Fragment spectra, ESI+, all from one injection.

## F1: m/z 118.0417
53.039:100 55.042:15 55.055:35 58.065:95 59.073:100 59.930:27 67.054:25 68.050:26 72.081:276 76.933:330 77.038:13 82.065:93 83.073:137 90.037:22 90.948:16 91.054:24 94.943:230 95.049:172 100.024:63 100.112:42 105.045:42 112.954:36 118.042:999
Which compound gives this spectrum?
The ion is C5H9ClN+. May be an in-source fragment. Elutes at 8.7 min.

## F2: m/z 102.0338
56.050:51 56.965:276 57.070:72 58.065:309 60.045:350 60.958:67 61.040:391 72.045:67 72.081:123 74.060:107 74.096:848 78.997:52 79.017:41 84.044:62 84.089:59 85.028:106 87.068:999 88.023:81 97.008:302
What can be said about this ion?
Ion formula probably C7H4N+. Another ion of the same compound would help confirm this. Elutes at 8.7 min.

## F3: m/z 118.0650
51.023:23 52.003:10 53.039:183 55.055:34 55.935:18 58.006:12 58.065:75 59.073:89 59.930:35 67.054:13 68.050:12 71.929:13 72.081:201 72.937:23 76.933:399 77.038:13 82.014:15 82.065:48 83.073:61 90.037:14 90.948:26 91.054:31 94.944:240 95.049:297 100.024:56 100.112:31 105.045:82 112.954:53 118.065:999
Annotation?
The ion is C8H8N+. Elutes at 8.7 min.

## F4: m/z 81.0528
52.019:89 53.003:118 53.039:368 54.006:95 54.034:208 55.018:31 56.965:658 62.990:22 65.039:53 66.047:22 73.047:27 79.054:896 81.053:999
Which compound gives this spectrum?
Unknown. Elutes at 8.7 min.

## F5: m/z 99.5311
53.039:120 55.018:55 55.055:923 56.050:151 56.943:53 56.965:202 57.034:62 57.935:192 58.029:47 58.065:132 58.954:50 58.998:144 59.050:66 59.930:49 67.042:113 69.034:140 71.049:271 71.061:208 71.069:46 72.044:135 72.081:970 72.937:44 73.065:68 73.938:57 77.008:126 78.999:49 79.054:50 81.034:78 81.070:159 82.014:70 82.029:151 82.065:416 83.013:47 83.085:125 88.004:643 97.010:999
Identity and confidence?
Unassigned. Elutes at 8.7 min.

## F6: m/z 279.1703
60.081:25 73.028:127[C3H5O2+] 114.066:75 120.081:115[C8H10N+ (loss of C7H13NO3)] 130.065:30[C9H8N+ (loss of C6H15NO3)] 131.049:16 148.076:142[C9H10NO+ (loss of C6H13NO2)] 158.060:14 175.076:55[C11H11O2+ (loss of C4H12N2O)] 176.070:48[C10H10NO2+ (loss of C5H13NO)] 220.097:630[C12H14NO3+ (loss of C3H9N)] 220.119:23 223.075:15 238.107:22 251.070:15 279.170:999[C15H23N2O3+ precursor]
Which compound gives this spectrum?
Ion formula probably C15H23N2O3+. Another ion of the same compound would help confirm this. Elutes at 8.8 min.

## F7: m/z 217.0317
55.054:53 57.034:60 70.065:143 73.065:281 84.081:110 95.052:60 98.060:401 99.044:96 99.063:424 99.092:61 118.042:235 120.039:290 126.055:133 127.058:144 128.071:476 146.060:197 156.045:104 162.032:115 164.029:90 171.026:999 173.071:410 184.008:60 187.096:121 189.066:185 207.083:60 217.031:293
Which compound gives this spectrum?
The ion is C6H13Cl2N2O2+. What was isolated is the M+2 isotope of that ion. Elutes at 8.8 min.

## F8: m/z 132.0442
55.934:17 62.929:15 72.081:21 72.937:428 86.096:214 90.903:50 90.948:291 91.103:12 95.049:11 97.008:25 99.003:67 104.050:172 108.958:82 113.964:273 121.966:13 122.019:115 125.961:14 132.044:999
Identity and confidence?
Ion formula probably C8H6NO+. The call may need more than this one scan. Elutes at 8.8 min.

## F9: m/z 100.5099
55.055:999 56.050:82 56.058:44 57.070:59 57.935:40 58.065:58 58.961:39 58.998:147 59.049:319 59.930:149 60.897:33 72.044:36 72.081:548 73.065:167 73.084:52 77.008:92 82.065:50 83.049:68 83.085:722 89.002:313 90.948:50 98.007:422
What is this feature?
No annotation. Elutes at 8.8 min.

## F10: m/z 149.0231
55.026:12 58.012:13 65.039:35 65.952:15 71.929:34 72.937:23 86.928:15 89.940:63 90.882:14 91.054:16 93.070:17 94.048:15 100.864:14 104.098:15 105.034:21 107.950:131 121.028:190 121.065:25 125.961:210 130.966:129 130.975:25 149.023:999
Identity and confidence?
Reads as inorganic or metal-containing ion. Elutes at 8.8 min.

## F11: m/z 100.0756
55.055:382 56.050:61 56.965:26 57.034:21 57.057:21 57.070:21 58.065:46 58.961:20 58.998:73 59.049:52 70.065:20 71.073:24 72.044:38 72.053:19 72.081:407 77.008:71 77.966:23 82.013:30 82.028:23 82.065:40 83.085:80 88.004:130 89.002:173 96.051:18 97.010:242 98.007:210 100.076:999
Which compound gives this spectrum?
The ion is C5H10NO+. Elutes at 8.8 min.

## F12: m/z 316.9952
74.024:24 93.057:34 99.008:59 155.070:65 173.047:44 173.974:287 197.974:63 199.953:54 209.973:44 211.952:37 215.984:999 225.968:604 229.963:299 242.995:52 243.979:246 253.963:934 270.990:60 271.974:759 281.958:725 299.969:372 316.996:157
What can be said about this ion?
Reads as inorganic or metal-containing ion. Elutes at 8.8 min.

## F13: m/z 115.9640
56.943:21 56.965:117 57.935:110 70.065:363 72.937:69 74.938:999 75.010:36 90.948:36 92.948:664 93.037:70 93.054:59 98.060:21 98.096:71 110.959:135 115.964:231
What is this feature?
Probably not a sample metabolite as such: nickel adduct ion, NiC2H4NO+. Elutes at 8.9 min.

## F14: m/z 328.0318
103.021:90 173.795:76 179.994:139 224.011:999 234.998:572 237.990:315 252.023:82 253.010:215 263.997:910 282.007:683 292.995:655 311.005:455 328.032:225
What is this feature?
Mass differences fit NH3 to 311.005, H2O + NH3 to 292.995. Elutes at 8.9 min.

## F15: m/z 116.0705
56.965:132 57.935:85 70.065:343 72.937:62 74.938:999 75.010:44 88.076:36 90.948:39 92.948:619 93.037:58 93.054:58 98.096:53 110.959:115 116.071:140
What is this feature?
The ion is C5H10NO2+. Much of the strong signal is not assigned to this ion. Elutes at 8.9 min.

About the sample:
Organism: Homo sapiens
Sample metadata: material: serum; method: LC-MS/MS positive, data-dependent MS2 setting IE1
Project: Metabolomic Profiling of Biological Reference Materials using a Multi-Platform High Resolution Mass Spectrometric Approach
